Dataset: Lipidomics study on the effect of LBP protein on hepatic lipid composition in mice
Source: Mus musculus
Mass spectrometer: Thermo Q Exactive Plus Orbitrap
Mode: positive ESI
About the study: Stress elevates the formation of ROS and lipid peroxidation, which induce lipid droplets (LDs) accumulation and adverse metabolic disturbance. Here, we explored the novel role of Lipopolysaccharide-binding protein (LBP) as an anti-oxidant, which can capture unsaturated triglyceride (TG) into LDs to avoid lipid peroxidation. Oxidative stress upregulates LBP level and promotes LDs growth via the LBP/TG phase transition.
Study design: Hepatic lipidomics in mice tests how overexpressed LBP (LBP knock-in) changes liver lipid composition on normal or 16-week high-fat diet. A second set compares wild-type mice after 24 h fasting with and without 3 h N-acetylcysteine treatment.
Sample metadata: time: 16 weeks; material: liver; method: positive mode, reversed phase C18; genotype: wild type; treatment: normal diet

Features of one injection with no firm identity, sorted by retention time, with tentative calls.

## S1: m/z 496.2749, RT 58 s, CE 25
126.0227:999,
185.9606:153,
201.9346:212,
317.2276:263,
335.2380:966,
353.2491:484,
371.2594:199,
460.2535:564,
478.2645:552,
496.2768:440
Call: Main product ions: 478.2645 C26H40NO5S+, 126.0227 C2H8NO3S+. Ion formula C26H42NO6S+; adduct and structure open. May be an in-source fragment.

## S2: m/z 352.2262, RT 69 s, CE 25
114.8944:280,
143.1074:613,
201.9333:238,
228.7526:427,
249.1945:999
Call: Tentative composition C18H35KNO3+. Another ion of the same compound would help confirm this.

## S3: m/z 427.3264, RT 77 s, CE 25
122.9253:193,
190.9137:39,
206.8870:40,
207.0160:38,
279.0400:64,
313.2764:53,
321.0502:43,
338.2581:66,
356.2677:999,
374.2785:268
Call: Ion formula C24H44NO5+; adduct and structure open. What was isolated is the M+1 isotope of that ion.

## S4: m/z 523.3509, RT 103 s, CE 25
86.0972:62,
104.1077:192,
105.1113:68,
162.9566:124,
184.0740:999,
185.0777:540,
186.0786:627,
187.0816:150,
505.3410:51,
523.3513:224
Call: By mass alone: 104.1077 C5H14NO+, 86.0972 C5H12N+.

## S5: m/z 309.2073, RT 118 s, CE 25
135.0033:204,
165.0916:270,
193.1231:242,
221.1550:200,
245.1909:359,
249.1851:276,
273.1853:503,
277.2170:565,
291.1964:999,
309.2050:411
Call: Precursor loses CH2O2 + H2O to 245.1909. Tentative composition C18H29O4+. The call may need more than this one scan.

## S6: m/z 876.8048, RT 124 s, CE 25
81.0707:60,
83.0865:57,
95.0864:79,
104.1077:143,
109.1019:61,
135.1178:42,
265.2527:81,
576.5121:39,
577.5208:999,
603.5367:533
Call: Ion formula C55H106NO6+; adduct and structure open. A better scan would help confirm this.

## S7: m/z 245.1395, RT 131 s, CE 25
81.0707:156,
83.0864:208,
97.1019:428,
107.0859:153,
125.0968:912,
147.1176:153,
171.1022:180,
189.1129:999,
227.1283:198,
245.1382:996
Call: Precursor loses C6H10O5 to 83.0864. By mass alone: 125.0968 C8H13O+, 97.1019 C7H13+, 83.0864 C6H11+.

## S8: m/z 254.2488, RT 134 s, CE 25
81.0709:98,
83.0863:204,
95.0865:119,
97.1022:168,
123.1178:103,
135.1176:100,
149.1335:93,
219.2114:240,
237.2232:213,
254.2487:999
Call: Precursor loses NH3 to 237.2232, H2O + NH3 to 219.2114. Fragments: 237.2232 C16H29O+, 97.1022 C7H13+, 83.0863 C6H11+. Ion formula C16H32NO+; adduct and structure open.

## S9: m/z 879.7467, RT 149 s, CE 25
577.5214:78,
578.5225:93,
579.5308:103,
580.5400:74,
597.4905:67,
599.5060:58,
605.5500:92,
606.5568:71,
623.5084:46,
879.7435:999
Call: Ion formula C55H100NaO6+; adduct and structure open. A better scan would help confirm this.

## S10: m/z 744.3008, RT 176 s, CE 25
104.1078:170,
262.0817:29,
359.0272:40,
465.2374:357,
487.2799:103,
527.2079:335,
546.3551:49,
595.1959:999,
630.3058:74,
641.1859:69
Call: By mass alone: 104.1078 C5H14NO+. Tentative formulas, best first: C36H46N3O14+ 0.09.

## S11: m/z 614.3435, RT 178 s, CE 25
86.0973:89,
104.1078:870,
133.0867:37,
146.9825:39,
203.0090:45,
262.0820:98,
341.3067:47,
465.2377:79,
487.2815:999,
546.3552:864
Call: By mass alone: 104.1078 C5H14NO+, 86.0973 C5H12N+. Tentative formulas, best first: C28H53KN3O9+ 0.08.

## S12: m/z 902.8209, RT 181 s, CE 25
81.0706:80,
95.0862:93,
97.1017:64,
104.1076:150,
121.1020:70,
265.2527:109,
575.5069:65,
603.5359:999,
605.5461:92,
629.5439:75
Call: Ion formula C57H108NO6+; adduct and structure open. A better scan would help confirm this.

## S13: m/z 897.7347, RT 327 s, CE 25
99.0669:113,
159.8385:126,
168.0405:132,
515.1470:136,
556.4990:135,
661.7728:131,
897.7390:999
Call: Ion formula C55H102KO6+; adduct and structure open. Another ion of the same compound would help confirm this.

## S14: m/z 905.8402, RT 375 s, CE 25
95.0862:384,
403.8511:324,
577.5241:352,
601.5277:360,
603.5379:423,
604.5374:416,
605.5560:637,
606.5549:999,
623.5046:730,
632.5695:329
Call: By mass alone: 95.0862 C7H11+.

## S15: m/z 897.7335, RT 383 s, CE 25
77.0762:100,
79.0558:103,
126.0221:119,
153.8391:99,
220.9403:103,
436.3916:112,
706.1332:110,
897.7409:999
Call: Ion formula C55H102KO6+; adduct and structure open. Another ion of the same compound would help confirm this.
